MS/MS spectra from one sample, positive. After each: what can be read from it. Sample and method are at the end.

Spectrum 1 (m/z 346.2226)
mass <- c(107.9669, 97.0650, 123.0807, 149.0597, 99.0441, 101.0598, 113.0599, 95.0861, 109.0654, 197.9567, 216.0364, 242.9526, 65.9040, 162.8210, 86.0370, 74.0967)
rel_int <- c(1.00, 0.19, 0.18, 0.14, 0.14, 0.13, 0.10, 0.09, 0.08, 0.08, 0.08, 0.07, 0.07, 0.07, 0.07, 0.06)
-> Best ion formula, uncertain: C17H32NO6+. A better scan would help confirm this. Some main peaks are unassigned, so the spectrum may be mixed. Retention time: 410 s.

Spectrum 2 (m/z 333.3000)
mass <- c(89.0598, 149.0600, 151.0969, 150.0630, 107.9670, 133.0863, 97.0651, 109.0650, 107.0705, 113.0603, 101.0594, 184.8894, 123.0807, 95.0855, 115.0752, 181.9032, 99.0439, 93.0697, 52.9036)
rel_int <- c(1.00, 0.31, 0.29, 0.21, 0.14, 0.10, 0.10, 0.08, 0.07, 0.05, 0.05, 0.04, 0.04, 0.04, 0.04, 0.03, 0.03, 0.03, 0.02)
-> Tentatively 2-[2-(2-tridecoxyethoxy)ethoxy]ethanol, CCCCCCCCCCCCCOCCOCCOCCO or a related isomer (C19H40O4, [M+H]+). Retention time: 407 s.
Possible structures for C19H40O4 [M+H]+ (probability): 0.67 2-[2-(2-tridecoxyethoxy)ethoxy]ethanol, CCCCCCCCCCCCCOCCOCCOCCO; 0.03 2-[2-[2-(11-methyldodecoxy)ethoxy]ethoxy]ethanol, CC(C)CCCCCCCCCCOCCOCCOCCO; 0.30 something else
Annotated peaks: 97.0651 = C6H9O+; 101.0594 = C5H9O2+; 107.0705 = C4H11O3+; 109.0650 = C7H9O+; 113.0603 = C6H9O2+; 151.0969 = C6H15O4+

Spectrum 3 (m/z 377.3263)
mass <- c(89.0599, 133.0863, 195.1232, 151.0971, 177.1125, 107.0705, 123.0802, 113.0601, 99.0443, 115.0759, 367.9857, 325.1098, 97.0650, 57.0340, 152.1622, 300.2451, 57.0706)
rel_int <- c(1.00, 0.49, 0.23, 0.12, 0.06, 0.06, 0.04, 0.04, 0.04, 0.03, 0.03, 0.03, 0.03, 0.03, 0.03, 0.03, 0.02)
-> Tentatively 2-[2-[2-(2-tridecoxyethoxy)ethoxy]ethoxy]ethanol, CCCCCCCCCCCCCOCCOCCOCCOCCO or a related isomer (C21H44O5, [M+H]+). Likely class: Organooxygen compounds. Retention time: 406 s.
Possible structures for C21H44O5 [M+H]+ (probability): 0.42 2-[2-[2-(2-tridecoxyethoxy)ethoxy]ethoxy]ethanol, CCCCCCCCCCCCCOCCOCCOCCOCCO; 0.58 something else
Annotated peaks: 107.0705 = C4H11O3+; 123.0802 = C8H11O+; 151.0971 = C6H15O4+; 195.1232 = C8H19O5+

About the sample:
Source: Homo sapiens
Mass spectrometer: Q Exactive
Preparation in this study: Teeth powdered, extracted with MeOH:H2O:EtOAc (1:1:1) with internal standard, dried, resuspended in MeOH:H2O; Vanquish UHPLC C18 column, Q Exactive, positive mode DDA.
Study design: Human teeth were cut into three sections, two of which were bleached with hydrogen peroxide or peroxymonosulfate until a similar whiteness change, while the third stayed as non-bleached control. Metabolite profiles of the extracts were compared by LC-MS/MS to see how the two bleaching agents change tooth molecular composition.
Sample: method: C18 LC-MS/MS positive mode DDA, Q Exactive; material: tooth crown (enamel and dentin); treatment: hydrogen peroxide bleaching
Data set: phase 3 300 human teeth samples
Keywords: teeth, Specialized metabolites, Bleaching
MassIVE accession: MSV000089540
